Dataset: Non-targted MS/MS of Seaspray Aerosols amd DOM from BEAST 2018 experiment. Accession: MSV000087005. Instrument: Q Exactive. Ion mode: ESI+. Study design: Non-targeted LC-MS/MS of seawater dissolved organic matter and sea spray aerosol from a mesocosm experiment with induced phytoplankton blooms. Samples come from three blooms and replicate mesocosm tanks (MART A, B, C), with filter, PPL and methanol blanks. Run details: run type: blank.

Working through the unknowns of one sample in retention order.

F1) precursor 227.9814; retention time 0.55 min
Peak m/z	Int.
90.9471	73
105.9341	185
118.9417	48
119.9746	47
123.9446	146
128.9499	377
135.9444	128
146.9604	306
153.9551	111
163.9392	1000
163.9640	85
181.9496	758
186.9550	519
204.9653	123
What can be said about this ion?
Likely inorganic or metal-containing ion.

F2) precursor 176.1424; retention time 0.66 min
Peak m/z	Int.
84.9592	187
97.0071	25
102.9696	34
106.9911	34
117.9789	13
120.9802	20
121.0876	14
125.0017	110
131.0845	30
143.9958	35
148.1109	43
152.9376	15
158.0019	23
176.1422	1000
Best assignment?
Mass differences fit C2H4 to 148.1109, C2H7N to 131.0845.

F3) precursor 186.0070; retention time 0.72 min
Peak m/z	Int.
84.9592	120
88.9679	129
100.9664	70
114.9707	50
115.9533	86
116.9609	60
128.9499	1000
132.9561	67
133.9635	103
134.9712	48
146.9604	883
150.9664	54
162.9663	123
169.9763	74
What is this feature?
Likely inorganic or metal-containing ion.

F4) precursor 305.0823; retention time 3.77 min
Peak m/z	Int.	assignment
103.0383	118	C4H7O3+
185.0406	36	C6H10NaO5+ loss of C4H8O4
215.0511	150	C7H12NaO6+ loss of C3H6O3
215.9008	8
245.0616	301	C8H14NaO7+ loss of C2H4O2
253.8786	28
275.0718	276	C9H16NaO8+ loss of CH2O
275.1025	8
305.0823	1000	C10H18NaO9+ (precursor)
Best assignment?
Ion formula probably C10H18NaO9+.

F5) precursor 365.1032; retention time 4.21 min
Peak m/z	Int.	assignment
103.0384	169	C4H7O3+
133.8979	11
185.0413	36	C6H10NaO5+ loss of C6H12O6
215.0513	149	C7H12NaO6+ loss of C5H10O5
245.0619	259	C8H14NaO7+ loss of C4H8O4
275.0482	9
275.0720	264	C9H16NaO8+ loss of C3H6O3
275.1021	11
305.0826	261	C10H18NaO9+ loss of C2H4O2
305.1182	10
335.0933	281	C11H20NaO10+ loss of CH2O
365.1034	1000	C12H22NaO11+ (precursor)
What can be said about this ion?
Likely Melibiose, OCC1OC(OCC2OC(O)C(O)C(O)C2O)C(O)C(O)C1O or a close isomer (C12H22O11, [M+Na]+). Likely class: Organooxygen compounds.
Chance of each structure for C12H22O11 [M+Na]+: Melibiose, OCC1OC(OCC2OC(O)C(O)C(O)C2O)C(O)C(O)C1O (0.16); CC(=O)OCOCOCOCOCOCOCOCOC(C)=O (0.09); none of these (0.75)

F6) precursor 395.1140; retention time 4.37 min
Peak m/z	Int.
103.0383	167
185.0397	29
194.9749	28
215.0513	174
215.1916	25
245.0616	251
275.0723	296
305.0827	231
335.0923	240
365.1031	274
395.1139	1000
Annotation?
Mass differences fit CH2O to 365.1031, C2H4O2 to 335.0923, C6H12O6 to 215.0513. Candidate ion formulas, none certain: C13H24NaO12+ (score 0.51, explains 96%); C19H23O7S+ (score 0.48, explains 92%). Top candidate: [M+Na]+ of C13H24O12. If C13H24NaO12+: peaks explained: 365.1031 C12H22NaO11+, 335.0923 C11H20NaO10+, 305.0827 C10H18NaO9+, 275.0723 C9H16NaO8+, 245.0616 C8H14NaO7+, 215.0513 C7H12NaO6+, 194.9749 C4H3O9+, 185.0397 C6H10NaO5+, 103.0383 C4H7O3+.

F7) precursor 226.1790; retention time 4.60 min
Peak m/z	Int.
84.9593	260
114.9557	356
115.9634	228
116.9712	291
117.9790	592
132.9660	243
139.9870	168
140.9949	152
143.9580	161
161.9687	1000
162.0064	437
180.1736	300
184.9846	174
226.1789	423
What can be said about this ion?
The ion is C13H24NO2+. This ion alone may not settle the call. Some main peaks are unassigned, so the spectrum may be mixed.

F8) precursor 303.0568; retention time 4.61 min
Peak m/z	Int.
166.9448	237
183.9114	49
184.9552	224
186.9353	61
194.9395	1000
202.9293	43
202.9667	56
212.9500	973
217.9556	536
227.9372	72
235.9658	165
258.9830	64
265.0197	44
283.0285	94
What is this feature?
Likely inorganic or metal-containing ion.

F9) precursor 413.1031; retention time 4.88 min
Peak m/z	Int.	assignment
82.0860	24
125.0588	59	C7H9O2+
165.0512	38
201.9645	27
210.8506	26
237.0721	1000	C10H14NaO5+ loss of C6H8O6
298.0627	29
310.9339	30
323.0699	56	C13H16NaO8+ loss of C3H6O3
341.0817	97	C13H18NaO9+ loss of C3H4O2
383.0963	37
413.1032	752	C16H22NaO11+ (precursor)
Which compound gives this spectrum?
Ion formula probably C16H22NaO11+.

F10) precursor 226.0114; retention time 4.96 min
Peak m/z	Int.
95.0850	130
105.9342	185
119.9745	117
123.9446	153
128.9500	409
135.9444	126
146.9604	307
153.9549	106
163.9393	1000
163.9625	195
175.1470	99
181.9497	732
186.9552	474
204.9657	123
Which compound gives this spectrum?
Likely inorganic or metal-containing ion.

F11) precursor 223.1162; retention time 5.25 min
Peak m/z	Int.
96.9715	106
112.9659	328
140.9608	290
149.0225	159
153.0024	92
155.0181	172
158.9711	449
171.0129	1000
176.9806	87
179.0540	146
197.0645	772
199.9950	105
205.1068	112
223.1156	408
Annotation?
Ion formula probably C9H19O6+. This spectrum alone may not be enough to confirm it. Some main peaks are unassigned, so the spectrum may be mixed.

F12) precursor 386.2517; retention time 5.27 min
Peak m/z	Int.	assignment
87.0436	341	C4H7O2+
89.0592	20
121.0640	287	C8H9O+
133.0850	34
163.0743	107	C10H11O2+
177.1263	489	C12H17O+
207.1003	1000	C12H15O3+ loss of C8H21NO3
219.1363	27
263.1626	206
313.1626	207	C16H25O6+ loss of C4H11N
What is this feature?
[M+NH4]+ of C20H32O6, probably Cc1cc(CCC(=O)OCCOCCOCCO)cc(C(C)(C)C)c1O. Likely class: Benzene and substituted derivatives.
Chance of each structure for C20H32O6 [M+NH4]+: Cc1cc(CCC(=O)OCCOCCOCCO)cc(C(C)(C)C)c1O (0.80); none of these (0.20)

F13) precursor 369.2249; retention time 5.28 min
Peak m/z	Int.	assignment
87.0437	443	C4H7O2+
89.0592	42	C4H9O2+
121.0641	508	C8H9O+
124.8906	30
152.1298	31
158.8248	33
163.0744	167	C10H11O2+
177.1263	668	C12H17O+ loss of C8H16O5
207.1005	1000	C12H15O3+ loss of C8H18O3
263.1629	121	C16H23O3+ loss of C4H10O3
324.3241	102
What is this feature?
[M+H]+ of C20H32O6, probably Cc1cc(CCC(=O)OCCOCCOCCO)cc(C(C)(C)C)c1O. Likely class: Benzene and substituted derivatives.
Chance of each structure for C20H32O6 [M+H]+: Cc1cc(CCC(=O)OCCOCCOCCO)cc(C(C)(C)C)c1O (0.72); none of these (0.28)

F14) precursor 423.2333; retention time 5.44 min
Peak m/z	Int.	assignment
81.0696	16	C6H9+
109.1008	43	C8H13+
111.1162	16	C8H15+
173.1160	22	C9H17O3+
195.0981	120	C9H16NaO3+
229.1415	37	C12H21O4+ loss of C9H15NaO3
251.1241	121	C12H20NaO4+ loss of C9H16O3
423.2331	1000	C21H36NaO7+ (precursor)
What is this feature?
Ion formula probably C21H36NaO7+.

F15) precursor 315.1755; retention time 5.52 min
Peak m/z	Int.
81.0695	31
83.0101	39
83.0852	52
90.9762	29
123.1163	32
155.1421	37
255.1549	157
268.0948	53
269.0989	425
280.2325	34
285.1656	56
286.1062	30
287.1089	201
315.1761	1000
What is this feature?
Mass differences fit CH2O to 285.1656, C2H4O2 to 255.1549.

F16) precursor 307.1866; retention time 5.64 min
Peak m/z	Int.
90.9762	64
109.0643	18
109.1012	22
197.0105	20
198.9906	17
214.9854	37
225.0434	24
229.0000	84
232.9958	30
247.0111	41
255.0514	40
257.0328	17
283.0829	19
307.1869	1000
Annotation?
Unassigned.

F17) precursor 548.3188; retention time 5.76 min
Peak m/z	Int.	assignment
85.0644	36
87.0437	444	C4H7O2+
121.0642	488	C8H9O+
141.1268	34
163.0748	83	C10H11O2+
171.1372	118	C10H19O2+
177.1265	612	C12H17O+
207.1005	1000	C12H15O3+
219.1374	54	C14H19O2+
263.1628	396	C16H23O3+
291.1752	22
322.0509	26
333.1004	21
520.4916	25
What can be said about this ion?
[M+NH4]+ of C30H42O8, probably Cc1cc(CCC(=O)OCCOCCOCCOC(=O)CCc2cc(C)c(O)c(C(C)(C)C)c2)ccc1O. Likely class: Benzene and substituted derivatives.
Chance of each structure for C30H42O8 [M+NH4]+: Cc1cc(CCC(=O)OCCOCCOCCOC(=O)CCc2cc(C)c(O)c(C(C)(C)C)c2)ccc1O (0.72); none of these (0.28)

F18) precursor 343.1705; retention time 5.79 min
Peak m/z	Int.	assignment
81.0696	30	C6H9+
83.0852	34	C6H11+
95.0155	18
95.0850	26	C7H11+
97.1009	7
109.1006	13	C8H13+
123.1163	8
125.1320	8
171.1369	24	C10H19O2+ loss of C5H9NaO5
283.1501	321	C13H24NaO5+ loss of C2H4O2
297.1664	12
313.1604	130	C14H26NaO6+ loss of CH2O
325.2533	9
343.1709	1000	C15H28NaO7+ (precursor)
Identity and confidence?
Likely formula C15H28O7 ([M+Na]+, ion C15H28NaO7+). This ion alone may not settle the call.

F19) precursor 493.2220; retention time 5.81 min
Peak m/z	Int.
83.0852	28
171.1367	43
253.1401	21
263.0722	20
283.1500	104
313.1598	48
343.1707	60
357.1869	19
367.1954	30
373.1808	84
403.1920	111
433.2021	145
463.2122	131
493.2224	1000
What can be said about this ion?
Mass differences fit CH2O to 463.2122, C2H4O2 to 433.2021, C6H12O6 to 313.1598. Candidate ion formulas, none certain: C20H38NaO12+ (score 0.27, explains 94%).

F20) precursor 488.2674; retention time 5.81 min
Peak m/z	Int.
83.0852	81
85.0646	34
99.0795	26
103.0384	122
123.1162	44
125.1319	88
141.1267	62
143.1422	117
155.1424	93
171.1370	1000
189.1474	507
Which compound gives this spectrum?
Candidate ion formulas, none certain: C20H42NO12+ (score 0.63, explains 96%). Top candidate: [M+NH4]+ of C20H38O12. If C20H42NO12+: fragment formulas: 189.1474 C10H21O3+, 171.1370 C10H19O2+, 155.1424 C10H19O+, 143.1422 C9H19O+, 141.1267 C9H17O+, 125.1319 C9H17+, 123.1162 C9H15+, 103.0384 C4H7O3+, 83.0852 C6H11+.

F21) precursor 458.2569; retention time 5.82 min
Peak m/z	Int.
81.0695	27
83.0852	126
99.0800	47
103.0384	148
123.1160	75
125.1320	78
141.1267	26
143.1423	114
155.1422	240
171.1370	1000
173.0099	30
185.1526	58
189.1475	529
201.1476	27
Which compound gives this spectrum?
Candidate ion formulas, none certain: C19H40NO11+ (score 0.46, explains 100%).

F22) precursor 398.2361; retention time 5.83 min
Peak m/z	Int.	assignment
81.0696	106	C6H9+
83.0852	150	C6H11+
99.0801	112	C6H11O+
103.0384	159	C4H7O3+
113.0956	45	C7H13O+
123.1161	287	C9H15+
125.1320	91	C9H17+
143.1422	78	C9H19O+
155.1421	1000	C10H19O+
171.1370	754	C10H19O2+
173.1522	84	C10H21O2+
185.1526	297	C11H21O2+
189.1472	264	C10H21O3+
215.1632	51	C12H23O3+ loss of C5H13NO6
What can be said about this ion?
Ion formula probably C17H36NO9+. This ion alone may not settle the call.

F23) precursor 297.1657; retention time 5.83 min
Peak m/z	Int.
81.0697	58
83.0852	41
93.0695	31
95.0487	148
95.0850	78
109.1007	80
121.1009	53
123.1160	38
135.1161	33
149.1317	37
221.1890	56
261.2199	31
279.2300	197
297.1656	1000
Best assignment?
Unassigned.

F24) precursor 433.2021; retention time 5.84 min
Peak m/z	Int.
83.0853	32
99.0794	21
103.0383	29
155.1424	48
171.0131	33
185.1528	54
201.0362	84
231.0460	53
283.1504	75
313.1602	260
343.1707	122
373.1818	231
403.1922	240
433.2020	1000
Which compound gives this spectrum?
Mass differences fit CH2O to 403.1922, C2H4O2 to 373.1818. Candidate ion formulas, none certain: C18H34NaO10+ (score 0.25, explains 87%).

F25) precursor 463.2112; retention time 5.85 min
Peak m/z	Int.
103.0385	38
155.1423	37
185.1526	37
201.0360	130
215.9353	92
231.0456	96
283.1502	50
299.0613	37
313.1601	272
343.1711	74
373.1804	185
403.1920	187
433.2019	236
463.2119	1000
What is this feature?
Mass differences fit CH2O to 433.2019, C2H4O2 to 403.1920, C6H12O6 to 283.1502. Candidate ion formulas, none certain: C25H35O6S+ (score 0.11, explains 88%); C19H36NaO11+ (score 0.09, explains 88%).

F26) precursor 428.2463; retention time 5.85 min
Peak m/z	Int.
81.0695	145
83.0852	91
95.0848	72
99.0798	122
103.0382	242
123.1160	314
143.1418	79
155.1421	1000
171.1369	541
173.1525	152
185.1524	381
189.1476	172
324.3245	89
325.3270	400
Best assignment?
Unknown.

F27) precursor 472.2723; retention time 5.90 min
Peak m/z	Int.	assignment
81.0696	66	C6H9+
83.0851	94	C6H11+
99.0799	73	C6H11O+
103.0384	1000	C4H7O3+
123.1161	231	C9H15+
125.1316	37
153.1263	31
155.1421	896	C10H19O+
173.1525	211	C10H21O2+
183.1369	41	C11H19O2+
185.1525	838	C11H21O2+
203.1630	127	C11H23O3+
215.1631	229	C12H23O3+
233.1732	35
Annotation?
Likely formula C20H38O11 ([M+NH4]+, ion C20H42NO11+).

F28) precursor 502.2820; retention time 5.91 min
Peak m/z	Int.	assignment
81.0697	59	C6H9+
83.0853	61	C6H11+
99.0798	54	C6H11O+
103.0384	1000	C4H7O3+
111.1162	25
123.1160	188	C9H15+
153.1268	30
155.1422	676	C10H19O+
173.1526	197	C10H21O2+
183.1372	41	C11H19O2+
185.1526	668	C11H21O2+
203.1631	128	C11H23O3+
215.1630	179	C12H23O3+
233.1732	37
What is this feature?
Likely formula C21H40O12 ([M+NH4]+, ion C21H44NO12+).

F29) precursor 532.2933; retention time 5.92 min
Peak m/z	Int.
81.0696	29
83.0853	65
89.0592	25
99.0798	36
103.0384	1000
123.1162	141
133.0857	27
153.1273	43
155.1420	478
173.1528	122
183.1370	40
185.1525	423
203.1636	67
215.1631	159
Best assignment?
Candidate ion formulas, none certain: C22H46NO13+ (score 0.16, explains 93%).
